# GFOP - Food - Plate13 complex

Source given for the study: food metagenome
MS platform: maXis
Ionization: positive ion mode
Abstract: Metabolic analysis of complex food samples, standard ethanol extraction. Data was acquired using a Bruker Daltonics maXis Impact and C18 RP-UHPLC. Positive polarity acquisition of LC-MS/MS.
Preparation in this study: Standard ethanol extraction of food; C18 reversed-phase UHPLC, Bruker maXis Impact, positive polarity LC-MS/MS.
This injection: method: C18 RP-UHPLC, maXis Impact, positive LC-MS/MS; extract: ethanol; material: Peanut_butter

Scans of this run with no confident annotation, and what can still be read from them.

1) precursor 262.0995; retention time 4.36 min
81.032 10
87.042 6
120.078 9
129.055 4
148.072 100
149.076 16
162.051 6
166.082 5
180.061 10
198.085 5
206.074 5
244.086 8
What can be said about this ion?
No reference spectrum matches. Tentative formulas, best first: C9H16N3O6+, score 0.14.

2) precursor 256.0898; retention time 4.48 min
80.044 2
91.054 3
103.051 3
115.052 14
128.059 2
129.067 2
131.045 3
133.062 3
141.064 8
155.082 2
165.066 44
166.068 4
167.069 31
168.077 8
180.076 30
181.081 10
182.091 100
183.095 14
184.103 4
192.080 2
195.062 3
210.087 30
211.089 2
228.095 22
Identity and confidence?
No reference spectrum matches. Tentative formulas, best first: C10H14N3O5+, score 0.57. If right, neutral C10H13N3O5, [M+H]+. Under C10H14N3O5+: fragment formulas: 228.095 C9H14N3O4+, 210.087 C9H12N3O3+, 182.091 C8H12N3O2+, 180.076 C8H10N3O2+, 168.077 C7H10N3O2+, 167.069 C9H11O3+, 165.066 C8H9N2O2+, 141.064 C6H9N2O2+, 115.052 C9H7+. Mass differences fit CO to 228.095, C2H2O3 to 182.091.

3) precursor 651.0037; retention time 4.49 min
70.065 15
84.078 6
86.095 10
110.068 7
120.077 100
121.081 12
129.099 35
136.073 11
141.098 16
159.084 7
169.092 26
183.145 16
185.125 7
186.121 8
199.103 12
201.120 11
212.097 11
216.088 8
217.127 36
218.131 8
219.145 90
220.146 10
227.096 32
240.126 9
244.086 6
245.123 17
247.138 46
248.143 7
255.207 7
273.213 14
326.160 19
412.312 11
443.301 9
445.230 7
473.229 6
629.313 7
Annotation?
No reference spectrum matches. No formula scored well. Fragments with one fitting formula: 86.095 C5H12N+, 70.065 C4H8N+.

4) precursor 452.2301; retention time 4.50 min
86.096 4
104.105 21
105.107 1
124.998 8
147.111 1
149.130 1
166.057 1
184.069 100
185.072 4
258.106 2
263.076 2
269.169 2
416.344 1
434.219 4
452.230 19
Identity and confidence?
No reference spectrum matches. No formula scored well. Fragments with one fitting formula: 104.105 C5H14NO+. Often a marker: 104.105 (choline); isomers are possible.

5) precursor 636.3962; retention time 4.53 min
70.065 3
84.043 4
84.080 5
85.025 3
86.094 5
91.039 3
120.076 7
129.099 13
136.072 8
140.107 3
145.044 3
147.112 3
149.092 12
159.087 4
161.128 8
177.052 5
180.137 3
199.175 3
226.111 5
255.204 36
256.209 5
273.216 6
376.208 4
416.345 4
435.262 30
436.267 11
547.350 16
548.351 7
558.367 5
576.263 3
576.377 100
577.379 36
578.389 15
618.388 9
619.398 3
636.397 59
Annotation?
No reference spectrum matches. Tentative formulas, best first: C37H54N3O6+, score 0.17. Mass differences fit C2H4O2 to 576.377.

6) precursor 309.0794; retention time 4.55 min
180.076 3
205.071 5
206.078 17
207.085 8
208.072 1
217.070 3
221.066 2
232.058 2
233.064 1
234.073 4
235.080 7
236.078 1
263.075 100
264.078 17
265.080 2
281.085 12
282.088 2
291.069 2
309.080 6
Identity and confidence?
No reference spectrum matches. Tentative formulas, best first: C12H13N4O6+, score 0.17. Mass differences fit CO to 281.085, CH2O2 to 263.075.

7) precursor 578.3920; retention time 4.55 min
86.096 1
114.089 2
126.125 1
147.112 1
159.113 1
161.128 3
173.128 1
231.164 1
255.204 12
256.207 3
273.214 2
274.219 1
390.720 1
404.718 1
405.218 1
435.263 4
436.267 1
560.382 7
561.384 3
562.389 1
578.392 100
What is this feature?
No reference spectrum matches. Tentative formulas, best first: C35H52N3O4+, score 0.35. Mass differences fit H2O to 560.382. Fragments with one fitting formula: 86.096 C5H12N+.

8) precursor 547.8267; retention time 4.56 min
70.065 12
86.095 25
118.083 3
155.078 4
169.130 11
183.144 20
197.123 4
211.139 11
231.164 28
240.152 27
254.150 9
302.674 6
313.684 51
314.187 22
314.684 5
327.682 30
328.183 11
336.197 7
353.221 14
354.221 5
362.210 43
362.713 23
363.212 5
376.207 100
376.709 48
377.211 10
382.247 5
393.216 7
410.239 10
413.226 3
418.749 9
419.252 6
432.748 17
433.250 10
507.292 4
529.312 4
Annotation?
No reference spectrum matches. No formula scored well. Fragments with one fitting formula: 86.095 C5H12N+, 70.065 C4H8N+. Often a marker: 86.095 (leucine or isoleucine immonium); isomers are possible.

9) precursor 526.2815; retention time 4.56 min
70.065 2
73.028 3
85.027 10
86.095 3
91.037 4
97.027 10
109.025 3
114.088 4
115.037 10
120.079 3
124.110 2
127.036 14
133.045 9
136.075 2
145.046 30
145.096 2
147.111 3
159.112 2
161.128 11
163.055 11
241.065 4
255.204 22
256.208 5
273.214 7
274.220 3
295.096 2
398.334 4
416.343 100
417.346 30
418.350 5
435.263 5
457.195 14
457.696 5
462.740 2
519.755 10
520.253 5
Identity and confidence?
The ion is C23H44NO12+. This scan alone may not settle the call. Some main peaks are unassigned, so the spectrum may be mixed.

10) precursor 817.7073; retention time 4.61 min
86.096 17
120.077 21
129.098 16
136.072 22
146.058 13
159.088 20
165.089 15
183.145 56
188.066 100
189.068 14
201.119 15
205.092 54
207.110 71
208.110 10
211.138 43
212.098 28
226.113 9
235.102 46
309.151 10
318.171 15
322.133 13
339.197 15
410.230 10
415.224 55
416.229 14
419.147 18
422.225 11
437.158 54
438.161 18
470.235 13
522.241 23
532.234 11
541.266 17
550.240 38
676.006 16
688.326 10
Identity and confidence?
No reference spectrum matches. No formula scored well. Fragments with one fitting formula: 86.096 C5H12N+. Often a marker: 86.096 (leucine or isoleucine immonium); isomers are possible.

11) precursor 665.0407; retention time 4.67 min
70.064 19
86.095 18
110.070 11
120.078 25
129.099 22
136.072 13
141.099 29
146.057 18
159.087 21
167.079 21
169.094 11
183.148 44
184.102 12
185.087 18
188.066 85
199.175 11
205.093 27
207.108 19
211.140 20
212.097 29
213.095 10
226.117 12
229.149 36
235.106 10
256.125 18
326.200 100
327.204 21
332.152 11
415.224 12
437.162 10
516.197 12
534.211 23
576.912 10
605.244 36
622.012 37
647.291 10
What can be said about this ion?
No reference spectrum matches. No formula scored well. Fragments with one fitting formula: 86.095 C5H12N+, 70.064 C4H8N+. Often a marker: 86.095 (leucine or isoleucine immonium), 70.064 (proline immonium); isomers are possible.

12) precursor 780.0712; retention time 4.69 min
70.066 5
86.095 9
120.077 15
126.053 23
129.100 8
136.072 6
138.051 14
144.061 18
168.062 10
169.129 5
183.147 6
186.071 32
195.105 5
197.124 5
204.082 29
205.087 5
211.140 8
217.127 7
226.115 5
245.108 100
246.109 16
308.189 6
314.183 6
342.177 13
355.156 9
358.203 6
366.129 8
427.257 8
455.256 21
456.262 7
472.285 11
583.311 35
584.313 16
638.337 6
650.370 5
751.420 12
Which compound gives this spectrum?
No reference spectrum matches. No formula scored well. Fragments with one fitting formula: 86.095 C5H12N+, 70.066 C4H8N+.

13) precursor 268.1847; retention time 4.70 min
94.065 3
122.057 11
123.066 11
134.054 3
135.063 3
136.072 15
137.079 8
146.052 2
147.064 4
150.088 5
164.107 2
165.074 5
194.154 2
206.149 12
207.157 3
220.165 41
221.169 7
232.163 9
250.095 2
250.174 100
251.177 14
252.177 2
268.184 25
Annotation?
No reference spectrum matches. Tentative formulas, best first: C10H26N3O5+, score 0.77. If right, neutral C10H25N3O5, [M+H]+. Under C10H26N3O5+: fragment formulas: 250.174 C10H24N3O4+, 232.163 C10H22N3O3+, 220.165 C9H22N3O3+, 206.149 C8H20N3O3+, 165.074 C6H13O5+, 147.064 C6H11O4+, 123.066 C4H11O4+. Mass differences fit H2O to 250.174.

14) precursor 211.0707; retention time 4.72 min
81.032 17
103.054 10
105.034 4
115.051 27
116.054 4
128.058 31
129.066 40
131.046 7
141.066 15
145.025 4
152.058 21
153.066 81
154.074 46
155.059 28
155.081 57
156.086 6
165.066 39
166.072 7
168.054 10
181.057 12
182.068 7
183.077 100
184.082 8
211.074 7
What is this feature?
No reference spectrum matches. Tentative formulas, best first: C9H11N2O4+, score 0.89. If right, neutral C9H10N2O4, [M+H]+. Under C9H11N2O4+: assigned ions: 183.077 C8H11N2O3+, 165.066 C8H9N2O2+, 155.081 C7H11N2O2+, 153.066 C7H9N2O2+, 145.025 C4H5N2O4+, 141.066 C6H9N2O2+, 131.046 C4H7N2O3+, 129.066 C5H9N2O2+, 115.051 C4H7N2O2+, 103.054 C8H7+, 81.032 C5H5O+. Mass differences fit CO to 183.077, CH2O2 to 165.066.

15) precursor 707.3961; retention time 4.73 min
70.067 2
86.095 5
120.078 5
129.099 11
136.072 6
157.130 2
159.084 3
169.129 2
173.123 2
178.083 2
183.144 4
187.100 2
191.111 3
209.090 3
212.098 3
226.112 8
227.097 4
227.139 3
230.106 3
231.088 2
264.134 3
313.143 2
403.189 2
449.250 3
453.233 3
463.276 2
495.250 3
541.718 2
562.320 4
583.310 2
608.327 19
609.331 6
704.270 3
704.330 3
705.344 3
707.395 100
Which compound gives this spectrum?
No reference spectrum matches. No formula scored well. Fragments with one fitting formula: 86.095 C5H12N+. Often a marker: 86.095 (leucine or isoleucine immonium); isomers are possible.

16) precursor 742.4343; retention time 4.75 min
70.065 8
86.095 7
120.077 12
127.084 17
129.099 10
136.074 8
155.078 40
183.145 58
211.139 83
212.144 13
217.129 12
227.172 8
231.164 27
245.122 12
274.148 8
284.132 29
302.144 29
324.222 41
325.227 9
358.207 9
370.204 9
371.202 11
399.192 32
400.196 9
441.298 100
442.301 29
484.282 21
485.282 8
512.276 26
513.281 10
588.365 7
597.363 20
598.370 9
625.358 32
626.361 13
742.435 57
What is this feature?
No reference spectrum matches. No formula scored well. Fragments with one fitting formula: 86.095 C5H12N+, 70.065 C4H8N+.
